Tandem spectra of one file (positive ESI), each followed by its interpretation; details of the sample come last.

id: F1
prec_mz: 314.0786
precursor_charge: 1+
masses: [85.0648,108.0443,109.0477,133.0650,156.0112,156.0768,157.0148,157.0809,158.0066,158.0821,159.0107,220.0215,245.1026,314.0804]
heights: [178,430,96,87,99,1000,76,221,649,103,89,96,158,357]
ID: By mass alone: 108.0443 C6H6NO+, 85.0648 C5H9O+. No confident formula. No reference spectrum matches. Retention time: 3.6 min.

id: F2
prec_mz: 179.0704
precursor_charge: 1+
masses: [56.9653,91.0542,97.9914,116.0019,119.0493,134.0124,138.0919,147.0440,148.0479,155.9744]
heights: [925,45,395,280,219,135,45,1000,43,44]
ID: Likely Methyl 4-hydroxycinnamate, COC(=O)C=Cc1ccc(O)cc1 (C10H10O3, [M+H]+). Much of the strong signal is not assigned to this ion. Retention time: 3.8 min.

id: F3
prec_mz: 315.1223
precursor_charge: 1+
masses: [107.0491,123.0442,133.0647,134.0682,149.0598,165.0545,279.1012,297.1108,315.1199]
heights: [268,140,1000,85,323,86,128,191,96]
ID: [M+H]+ of C18H18O5; a weak lead is 6-Hydroxyenterolactone, O=C1OCC(Cc2cccc(O)c2)C1Cc1cc(O)ccc1O or something close to it. Class: Furanoid lignans. Retention time: 3.6 min.
Ranked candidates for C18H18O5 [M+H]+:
0.26 5-Hydroxyenterolactone, O=C1OCC(Cc2cccc(O)c2)C1Cc1cc(O)cc(O)c1
0.10 4'-Hydroxyenterolactone, O=C1OCC(Cc2ccc(O)c(O)c2)C1Cc1cccc(O)c1
0.08 4-Hydroxyenterolactone, O=C1OCC(Cc2cccc(O)c2)C1Cc1ccc(O)c(O)c1
0.04 6'-Hydroxyenterolactone, O=C1OCC(Cc2cc(O)ccc2O)C1Cc1cccc(O)c1
0.04 6-Hydroxyenterolactone, O=C1OCC(Cc2cccc(O)c2)C1Cc1cc(O)ccc1O
0.48 something else
Peak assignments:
107.0491 C7H7O+
123.0442 C7H7O2+
133.0647 C9H9O+
149.0598 C9H9O2+
165.0545 C9H9O3+
279.1012 C18H15O3+ (loss of 2 H2O)
315.1199 C18H19O5+ precursor

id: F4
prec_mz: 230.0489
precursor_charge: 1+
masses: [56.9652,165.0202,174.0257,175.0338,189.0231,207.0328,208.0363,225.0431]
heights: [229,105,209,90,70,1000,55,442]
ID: Reads as siloxane background ion. Retention time: 3.7 min.

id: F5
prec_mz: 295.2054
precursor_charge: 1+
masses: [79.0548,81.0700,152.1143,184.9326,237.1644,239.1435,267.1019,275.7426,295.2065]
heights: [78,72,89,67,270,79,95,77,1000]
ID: Best ion formula, uncertain: C21H27O+. Retention time: 3.6 min.
Ranked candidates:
0.30 Bezisterim, C#CC1(O)CCC2C3C(O)C=C4CC(O)CCC4(C)C3CCC21C as [M+H-2H2O]+
0.04 C#CCC12CCCC=C1CCC1C2=CCC2(C)C(=O)CCC12 as [M+H]+
0.03 CC1CC=C2C3=C(CCC21)C1(C)CCC(=O)C=C1C1(CC1)C3 as [M+H]+
0.63 something else
Peak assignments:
79.0548 C6H7+
81.0700 C6H9+
237.1644 C18H21+ (loss of C3H6O)
239.1435 C17H19O+ (loss of C4H8)
295.2065 C21H27O+ precursor

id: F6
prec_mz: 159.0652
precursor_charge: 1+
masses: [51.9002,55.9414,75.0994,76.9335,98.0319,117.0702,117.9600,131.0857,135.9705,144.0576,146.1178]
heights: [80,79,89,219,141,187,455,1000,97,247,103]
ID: Best ion formula, uncertain: C7H11O4+. This scan alone may not settle the call. Retention time: 3.7 min.

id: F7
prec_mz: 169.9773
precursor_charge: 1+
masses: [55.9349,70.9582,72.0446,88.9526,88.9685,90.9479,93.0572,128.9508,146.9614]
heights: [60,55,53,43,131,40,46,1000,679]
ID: Reads as inorganic or metal-containing ion. Retention time: 3.8 min.

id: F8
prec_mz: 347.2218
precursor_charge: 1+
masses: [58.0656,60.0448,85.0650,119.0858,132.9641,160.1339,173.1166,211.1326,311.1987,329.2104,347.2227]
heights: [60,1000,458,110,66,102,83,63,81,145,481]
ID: The ion is C21H31O4+. This scan alone may not settle the call. Retention time: 3.8 min.

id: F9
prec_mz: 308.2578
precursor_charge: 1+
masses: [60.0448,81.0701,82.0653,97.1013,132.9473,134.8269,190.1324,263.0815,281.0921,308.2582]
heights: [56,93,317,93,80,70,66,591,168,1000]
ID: Best ion formula, uncertain: C19H34NO2+. Another ion of the same compound would help confirm this. Retention time: 3.9 min.

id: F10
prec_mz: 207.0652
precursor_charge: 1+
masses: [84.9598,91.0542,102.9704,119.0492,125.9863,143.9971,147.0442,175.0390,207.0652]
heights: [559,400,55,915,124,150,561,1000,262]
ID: Tentatively Sinapic acid, COc1cc(C=CC(=O)O)cc(OC)c1O (C11H12O5, [M+H-H2O]+). Class: Cinnamic acids and derivatives. Retention time: 4.0 min.
Ranked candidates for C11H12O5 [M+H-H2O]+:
0.64 Sinapic acid, COc1cc(C=CC(=O)O)cc(OC)c1O
0.36 something else
Peak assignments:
91.0542 C7H7+
119.0492 C8H7O+ (loss of C3H4O3)
147.0442 C9H7O2+ (loss of C2H4O2)
175.0390 C10H7O3+ (loss of CH4O)
207.0652 C11H11O4+ precursor

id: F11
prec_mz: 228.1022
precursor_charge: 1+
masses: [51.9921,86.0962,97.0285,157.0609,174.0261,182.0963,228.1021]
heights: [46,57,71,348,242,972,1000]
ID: Ion C14H14NO2+, likely [M+H]+ of C14H13NO2; structure open. This scan alone may not settle the call. Retention time: 3.7 min.
Peak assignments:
97.0285 C5H5O2+
182.0963 C13H12N+ (loss of CH2O2)
228.1021 C14H14NO2+ precursor

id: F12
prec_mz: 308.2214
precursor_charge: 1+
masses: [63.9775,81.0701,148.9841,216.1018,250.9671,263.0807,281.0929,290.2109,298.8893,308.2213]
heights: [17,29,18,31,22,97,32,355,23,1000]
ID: The ion is C18H30NO3+. This scan alone may not settle the call. Retention time: 4.0 min.
Ranked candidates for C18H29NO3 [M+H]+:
0.15 O=C(O)CC1(CN2CC3(CCCCC3)CC2=O)CCCCC1
0.85 something else
Peak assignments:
81.0701 C6H9+
290.2109 C18H28NO2+ (loss of H2O)
308.2213 C18H30NO3+ precursor

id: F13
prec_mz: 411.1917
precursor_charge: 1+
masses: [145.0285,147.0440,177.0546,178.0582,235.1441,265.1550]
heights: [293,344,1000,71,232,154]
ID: Likely COc1cc(C=CC(=O)NCCCCNC(=O)C=Cc2ccc(O)cc2)ccc1O (C23H26N2O5, [M+H]+). Class: Cinnamic acids and derivatives. Retention time: 3.7 min.
Ranked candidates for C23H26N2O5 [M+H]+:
0.72 COc1cc(C=CC(=O)NCCCCNC(=O)C=Cc2ccc(O)cc2)ccc1O
0.04 Coumaroyl feruloylputrescine, COc1cc(C=CC(=O)N(CCCCN)C(=O)C=Cc2ccc(O)cc2)ccc1O
0.24 something else
Peak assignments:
145.0285 C9H5O2+
147.0440 C9H7O2+ coumaroyl acylium
177.0546 C10H9O3+ feruloyl acylium
235.1441 C13H19N2O2+ (piece *NCCCCNC(=O)C=Cc1ccc(O)cc1)
265.1550 C14H21N2O3+

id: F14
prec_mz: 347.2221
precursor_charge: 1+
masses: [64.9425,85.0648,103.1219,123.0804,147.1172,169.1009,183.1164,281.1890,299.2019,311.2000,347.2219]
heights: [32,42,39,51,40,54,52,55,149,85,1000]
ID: Best ion formula, uncertain: C21H31O4+. Retention time: 3.5 min.
Ranked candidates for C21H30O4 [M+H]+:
0.09 CC(=O)C1CCC2C3CC(O)C4=CC(=O)CCC4(C)C3(O)CCC12C
0.03 CC(=O)C1CCC2C3C(=O)CC4CCCC(=O)C4(C)C3CC(O)C12C
0.88 something else
Peak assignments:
85.0648 C5H9O+
123.0804 C8H11O+
147.1172 C11H15+
169.1009 C13H13+
183.1164 C14H15+
281.1890 C20H25O+ (loss of CH6O3)
311.2000 C21H27O2+ (loss of 2 H2O)
347.2219 C21H31O4+ precursor

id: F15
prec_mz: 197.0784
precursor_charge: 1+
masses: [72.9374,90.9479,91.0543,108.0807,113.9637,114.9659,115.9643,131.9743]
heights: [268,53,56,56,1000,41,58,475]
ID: Reads as inorganic or metal-containing ion. Retention time: 3.4 min.

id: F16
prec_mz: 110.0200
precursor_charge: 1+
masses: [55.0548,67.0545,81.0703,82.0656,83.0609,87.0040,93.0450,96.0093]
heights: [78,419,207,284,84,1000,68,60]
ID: Likely magnesium adduct ion: MgC2H4N3O+. This scan alone may not settle the call. Retention time: 3.6 min.

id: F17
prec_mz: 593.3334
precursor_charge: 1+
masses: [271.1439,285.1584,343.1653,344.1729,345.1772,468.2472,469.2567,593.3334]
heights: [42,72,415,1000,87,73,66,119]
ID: Ion C33H45N4O6+, likely [M+H]+ of C33H44N4O6; structure open. Class: Tetrapyrroles and derivatives. Retention time: 3.9 min.
Ranked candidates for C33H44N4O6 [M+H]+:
0.16 CCC1=C(C)C(Cc2[nH]c(C=C3N=C(CC4NC(=O)C(C)C4CC)C(C)=C3CCC(=O)O)c(CCC(=O)O)c2C)NC1=O (in silico)
0.84 something else
Peak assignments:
271.1439 C16H19N2O2+
343.1653 C19H23N2O4+
344.1729 C19H24N2O4+•
593.3334 C33H45N4O6+ precursor

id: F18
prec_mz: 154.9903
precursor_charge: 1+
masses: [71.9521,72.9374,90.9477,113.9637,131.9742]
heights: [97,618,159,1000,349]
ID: Reads as inorganic or metal-containing ion. Retention time: 3.4 min.

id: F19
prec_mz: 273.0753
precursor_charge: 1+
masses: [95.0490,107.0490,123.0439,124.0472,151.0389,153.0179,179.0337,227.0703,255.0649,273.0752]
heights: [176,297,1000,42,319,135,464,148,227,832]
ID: [M+H]+ of C15H12O5; a weak lead is BIDD:ER0071, O=C1c2c(O)cc(O)cc2OCC1c1ccc(O)cc1 or something close to it. Class: Isoflavonoids. Retention time: 4.0 min.
Ranked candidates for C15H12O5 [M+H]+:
0.42 BIDD:ER0071, O=C1c2c(O)cc(O)cc2OCC1c1ccc(O)cc1
0.18 6-Hydroxydihydrodaidzein, O=C1c2cc(O)c(O)cc2OCC1c1ccc(O)cc1
0.05 8-Hydroxydihydrodaidzein, O=C1c2ccc(O)c(O)c2OCC1c1ccc(O)cc1
0.04 7,8-dihydroxy-3-(4-hydroxyphenyl)-3,4-dihydrochromen-2-one, O=C1Oc2c(ccc(O)c2O)CC1c1ccc(O)cc1
0.31 something else
Peak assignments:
95.0490 C6H7O+
107.0490 C7H7O+
123.0439 C7H7O2+
151.0389 C8H7O3+
153.0179 C7H5O4+
179.0337 C9H7O4+ (loss of C6H6O)
227.0703 C14H11O3+ (loss of CH2O2)
255.0649 C15H11O4+ (loss of H2O)
273.0752 C15H13O5+ precursor

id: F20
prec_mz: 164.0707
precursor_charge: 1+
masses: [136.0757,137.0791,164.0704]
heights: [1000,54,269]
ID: The ion is C9H10NO2+. This scan alone may not settle the call. Retention time: 3.4 min.
Peak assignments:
136.0757 C8H10NO+ (loss of CO)
164.0704 C9H10NO2+ precursor

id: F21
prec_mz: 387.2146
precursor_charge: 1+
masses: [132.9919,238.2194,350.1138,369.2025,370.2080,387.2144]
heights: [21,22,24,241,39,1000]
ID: Best ion formula, uncertain: C21H32NaO5+. Retention time: 3.5 min.
Peak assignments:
369.2025 C21H30NaO4+ (loss of H2O)
387.2144 C21H32NaO5+ precursor

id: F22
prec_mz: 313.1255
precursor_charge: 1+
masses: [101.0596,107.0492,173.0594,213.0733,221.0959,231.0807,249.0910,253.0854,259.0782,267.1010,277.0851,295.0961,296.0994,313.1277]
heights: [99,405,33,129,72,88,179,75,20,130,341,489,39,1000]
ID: By mass alone: 107.0492 C7H7O+, 101.0596 C5H9O2+. No confident formula. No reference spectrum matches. Retention time: 3.5 min.

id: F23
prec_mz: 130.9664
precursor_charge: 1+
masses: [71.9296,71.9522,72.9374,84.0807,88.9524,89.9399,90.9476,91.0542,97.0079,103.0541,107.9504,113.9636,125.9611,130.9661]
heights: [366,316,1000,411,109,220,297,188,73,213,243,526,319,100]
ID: Likely iron adduct ion: FeC2H5NO2+. Retention time: 3.5 min.

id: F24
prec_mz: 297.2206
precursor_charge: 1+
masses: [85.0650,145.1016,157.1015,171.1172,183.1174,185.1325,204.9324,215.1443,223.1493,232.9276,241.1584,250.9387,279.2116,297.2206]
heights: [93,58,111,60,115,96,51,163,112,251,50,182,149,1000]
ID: The ion is C21H29O+. This scan alone may not settle the call. Retention time: 4.0 min.
Ranked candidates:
0.21 Alfaxalone, CC(=O)C1CCC2C3CCC4CC(O)CCC4(C)C3C(=O)CC12C as [M+H-2H2O]+
0.14 CC(O)C1CCC2C3=CC=C4CC(O)CC(O)C4(C)C3CCC21C as [M+H-2H2O]+
0.07 CC(O)C1=CCC2C3CC=C4C(O)C(O)CCC4(C)C3CCC12C as [M+H-2H2O]+
0.06 16-Dehydropregnenolone, CC(=O)C1=CCC2C3CC=C4CC(O)CCC4(C)C3CCC12C as [M+H-H2O]+
0.05 CC(=O)C1CCC2C3=CC=C4C=CCCC4(C)C3CCC12C as [M+H]+
0.47 something else
Peak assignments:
85.0650 C5H9O+
145.1016 C11H13+
157.1015 C12H13+
171.1172 C13H15+
183.1174 C14H15+
185.1325 C14H17+
241.1584 C17H21O+ (loss of C4H8)
279.2116 C21H27+ (loss of H2O)
297.2206 C21H29O+ precursor

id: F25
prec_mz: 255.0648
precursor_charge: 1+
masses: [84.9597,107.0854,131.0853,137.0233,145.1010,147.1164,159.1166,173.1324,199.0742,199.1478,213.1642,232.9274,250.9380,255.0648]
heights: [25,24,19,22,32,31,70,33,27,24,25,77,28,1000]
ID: Best ion formula, uncertain: C15H11O4+. This scan alone may not settle the call. Retention time: 4.0 min.

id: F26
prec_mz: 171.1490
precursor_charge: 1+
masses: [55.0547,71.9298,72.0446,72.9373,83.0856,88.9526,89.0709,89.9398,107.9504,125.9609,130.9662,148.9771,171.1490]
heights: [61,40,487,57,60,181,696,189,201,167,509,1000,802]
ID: Best ion formula, uncertain: C9H19N2O+. Retention time: 4.0 min.

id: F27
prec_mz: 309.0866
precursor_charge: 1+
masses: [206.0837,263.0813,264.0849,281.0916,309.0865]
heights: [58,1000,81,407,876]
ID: Likely Flazin, O=C(O)c1cc2c([nH]c3ccccc32)c(-c2ccc(CO)o2)n1 (C17H12N2O4, [M+H]+). Retention time: 3.8 min.
Ranked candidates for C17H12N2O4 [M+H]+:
0.76 Flazin, O=C(O)c1cc2c([nH]c3ccccc32)c(-c2ccc(CO)o2)n1
0.24 something else
Peak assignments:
263.0813 C16H11N2O2+ (loss of CH2O2)
281.0916 C16H13N2O3+ (loss of CO)
309.0865 C17H13N2O4+ precursor

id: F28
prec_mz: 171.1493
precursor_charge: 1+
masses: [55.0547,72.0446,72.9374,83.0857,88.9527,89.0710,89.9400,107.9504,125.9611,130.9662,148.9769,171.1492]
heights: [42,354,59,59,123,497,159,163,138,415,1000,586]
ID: Best ion formula, uncertain: C9H19N2O+. Much of the strong signal is not assigned to this ion. Retention time: 3.5 min.

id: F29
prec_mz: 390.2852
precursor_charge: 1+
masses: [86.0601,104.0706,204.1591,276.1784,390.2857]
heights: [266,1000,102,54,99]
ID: Tentative formulas, best first: C20H40NO6+, score 0.87. If C20H40NO6+: main product ions: 204.1591 C10H22NO3+, 104.0706 C4H10NO2+, 86.0601 C4H8NO+. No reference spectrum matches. Retention time: 3.9 min.

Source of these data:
Source: Rattus
Instrument: Q Exactive
Study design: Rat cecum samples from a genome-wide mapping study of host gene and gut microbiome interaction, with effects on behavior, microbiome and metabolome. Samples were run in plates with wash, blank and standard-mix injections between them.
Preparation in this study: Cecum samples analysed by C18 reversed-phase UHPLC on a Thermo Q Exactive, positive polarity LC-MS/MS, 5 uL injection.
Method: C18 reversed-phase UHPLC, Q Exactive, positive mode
Material: cecum
Study: SEED - Rat Cecum
Tags: SEED, CMI, rat, cecum
